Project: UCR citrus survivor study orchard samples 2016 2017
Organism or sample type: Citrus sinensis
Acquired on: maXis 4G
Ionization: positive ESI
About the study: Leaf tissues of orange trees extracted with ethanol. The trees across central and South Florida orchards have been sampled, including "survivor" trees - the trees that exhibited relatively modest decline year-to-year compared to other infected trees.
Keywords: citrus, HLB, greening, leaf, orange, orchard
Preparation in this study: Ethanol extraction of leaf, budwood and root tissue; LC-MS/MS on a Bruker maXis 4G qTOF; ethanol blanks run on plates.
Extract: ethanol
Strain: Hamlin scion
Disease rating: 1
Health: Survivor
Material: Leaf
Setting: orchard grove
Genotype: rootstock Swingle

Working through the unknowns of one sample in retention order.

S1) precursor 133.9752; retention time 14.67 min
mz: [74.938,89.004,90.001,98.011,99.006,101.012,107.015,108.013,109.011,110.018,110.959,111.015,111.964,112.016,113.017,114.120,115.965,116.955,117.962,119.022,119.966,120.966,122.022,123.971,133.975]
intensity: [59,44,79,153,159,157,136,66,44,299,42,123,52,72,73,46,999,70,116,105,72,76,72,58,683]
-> Probably not a sample metabolite as such: nickel adduct ion, NiC2H6NO2+. A better scan would help confirm this.

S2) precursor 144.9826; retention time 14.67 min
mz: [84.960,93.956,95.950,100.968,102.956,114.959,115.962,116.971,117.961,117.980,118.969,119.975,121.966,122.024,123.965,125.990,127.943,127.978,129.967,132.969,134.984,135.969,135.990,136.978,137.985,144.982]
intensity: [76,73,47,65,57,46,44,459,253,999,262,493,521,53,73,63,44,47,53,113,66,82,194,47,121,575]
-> Reads as inorganic or metal-containing ion.

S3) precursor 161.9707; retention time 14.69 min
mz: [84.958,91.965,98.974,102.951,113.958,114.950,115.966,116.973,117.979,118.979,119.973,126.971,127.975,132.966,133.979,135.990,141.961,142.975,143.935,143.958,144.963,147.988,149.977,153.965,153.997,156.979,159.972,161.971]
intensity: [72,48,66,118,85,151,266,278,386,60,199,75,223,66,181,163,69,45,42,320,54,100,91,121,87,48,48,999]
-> Reads as inorganic or metal-containing ion. A better scan would help confirm this.

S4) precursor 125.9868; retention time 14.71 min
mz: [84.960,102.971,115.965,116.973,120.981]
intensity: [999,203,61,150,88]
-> Reads as inorganic or metal-containing ion.

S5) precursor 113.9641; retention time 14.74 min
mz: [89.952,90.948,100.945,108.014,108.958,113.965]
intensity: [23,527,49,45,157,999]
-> Probably not a sample metabolite as such: iron adduct ion, FeC2H4NO+.

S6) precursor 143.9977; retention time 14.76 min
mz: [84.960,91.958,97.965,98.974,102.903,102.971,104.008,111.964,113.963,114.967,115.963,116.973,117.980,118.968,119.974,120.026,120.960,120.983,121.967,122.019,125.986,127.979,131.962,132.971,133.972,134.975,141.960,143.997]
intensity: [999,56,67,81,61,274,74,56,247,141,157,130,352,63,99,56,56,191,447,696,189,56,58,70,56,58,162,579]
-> Reads as inorganic or metal-containing ion.

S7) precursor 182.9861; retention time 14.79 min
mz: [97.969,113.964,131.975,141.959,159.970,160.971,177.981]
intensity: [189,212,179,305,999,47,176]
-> Reads as inorganic or metal-containing ion.

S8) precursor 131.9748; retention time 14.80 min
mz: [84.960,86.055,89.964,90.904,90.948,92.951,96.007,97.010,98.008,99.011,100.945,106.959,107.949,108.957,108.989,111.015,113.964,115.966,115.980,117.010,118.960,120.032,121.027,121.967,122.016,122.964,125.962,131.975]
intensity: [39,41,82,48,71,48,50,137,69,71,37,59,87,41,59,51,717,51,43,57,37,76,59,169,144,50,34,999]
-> Probably not a sample metabolite as such: iron adduct ion, FeC2H6NO2+. A better scan would help confirm this.

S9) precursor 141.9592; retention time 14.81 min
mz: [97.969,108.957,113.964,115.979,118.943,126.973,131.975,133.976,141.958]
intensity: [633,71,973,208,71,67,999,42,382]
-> Reads as inorganic or metal-containing ion.

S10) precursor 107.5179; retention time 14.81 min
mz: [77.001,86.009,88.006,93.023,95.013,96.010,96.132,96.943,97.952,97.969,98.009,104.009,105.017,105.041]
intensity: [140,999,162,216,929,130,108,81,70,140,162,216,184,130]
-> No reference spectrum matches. Formula: undetermined.

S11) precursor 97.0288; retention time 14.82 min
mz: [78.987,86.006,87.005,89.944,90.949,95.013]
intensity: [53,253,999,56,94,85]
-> Ion formula probably C5H5O2+. A better scan would help confirm this. Some main peaks are unassigned, so the spectrum may be mixed.

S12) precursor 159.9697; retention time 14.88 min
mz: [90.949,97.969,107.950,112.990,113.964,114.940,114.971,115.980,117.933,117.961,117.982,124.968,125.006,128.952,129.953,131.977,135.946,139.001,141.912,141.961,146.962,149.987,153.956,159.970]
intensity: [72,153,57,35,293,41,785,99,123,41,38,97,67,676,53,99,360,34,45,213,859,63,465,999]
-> Reads as inorganic or metal-containing ion.

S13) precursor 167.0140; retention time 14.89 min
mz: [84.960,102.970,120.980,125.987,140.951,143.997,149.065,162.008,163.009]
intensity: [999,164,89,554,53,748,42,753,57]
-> Probably not a sample metabolite as such: manganese adduct ion, MnC6H10NO+.

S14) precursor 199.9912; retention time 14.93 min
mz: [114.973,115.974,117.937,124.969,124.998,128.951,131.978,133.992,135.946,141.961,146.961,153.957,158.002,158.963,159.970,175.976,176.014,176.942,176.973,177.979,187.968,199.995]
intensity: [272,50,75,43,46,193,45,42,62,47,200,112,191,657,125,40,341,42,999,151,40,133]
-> Reads as inorganic or metal-containing ion.

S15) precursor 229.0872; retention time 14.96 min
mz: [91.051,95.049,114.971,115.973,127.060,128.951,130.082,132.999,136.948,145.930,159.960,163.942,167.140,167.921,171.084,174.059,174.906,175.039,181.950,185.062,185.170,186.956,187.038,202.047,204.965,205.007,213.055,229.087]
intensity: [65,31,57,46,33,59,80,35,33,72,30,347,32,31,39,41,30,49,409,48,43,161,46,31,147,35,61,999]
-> The ion is C14H13O3+. A better scan would help confirm this. Some main peaks are unassigned, so the spectrum may be mixed.

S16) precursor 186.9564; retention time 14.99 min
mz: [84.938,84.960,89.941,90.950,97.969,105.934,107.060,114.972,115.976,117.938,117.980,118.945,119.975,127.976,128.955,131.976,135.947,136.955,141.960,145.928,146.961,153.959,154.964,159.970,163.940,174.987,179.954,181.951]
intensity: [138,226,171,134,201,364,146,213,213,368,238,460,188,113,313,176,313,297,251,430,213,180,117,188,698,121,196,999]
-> Reads as inorganic or metal-containing ion.
